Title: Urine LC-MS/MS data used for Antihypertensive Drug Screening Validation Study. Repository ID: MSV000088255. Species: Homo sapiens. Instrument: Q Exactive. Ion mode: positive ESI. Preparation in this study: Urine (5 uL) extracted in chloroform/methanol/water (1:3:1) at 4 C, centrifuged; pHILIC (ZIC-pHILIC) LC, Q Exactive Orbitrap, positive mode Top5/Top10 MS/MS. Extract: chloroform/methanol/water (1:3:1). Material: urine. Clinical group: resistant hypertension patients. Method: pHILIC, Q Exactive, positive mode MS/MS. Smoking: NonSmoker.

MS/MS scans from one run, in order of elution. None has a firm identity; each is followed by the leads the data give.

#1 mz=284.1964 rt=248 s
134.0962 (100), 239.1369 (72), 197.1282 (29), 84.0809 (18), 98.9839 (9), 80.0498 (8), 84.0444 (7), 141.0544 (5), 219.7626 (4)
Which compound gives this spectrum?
Low-mass fragments fit 134.0962 C9H12N+, 84.0809 C5H10N+, 84.0444 C4H6NO+, 80.0498 C5H6N+. Possible markers: 84.0809 (lysine or pipecolate immonium).

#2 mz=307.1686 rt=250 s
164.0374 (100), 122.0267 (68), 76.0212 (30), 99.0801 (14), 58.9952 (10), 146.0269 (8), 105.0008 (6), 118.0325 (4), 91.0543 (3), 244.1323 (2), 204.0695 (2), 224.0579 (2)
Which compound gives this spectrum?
Low-mass fragments fit 99.0801 C6H11O+.

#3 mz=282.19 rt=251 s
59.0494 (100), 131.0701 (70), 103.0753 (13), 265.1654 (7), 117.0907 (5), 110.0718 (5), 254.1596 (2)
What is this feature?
Low-mass fragments fit 103.0753 C5H11O2+, 59.0494 C3H7O+.
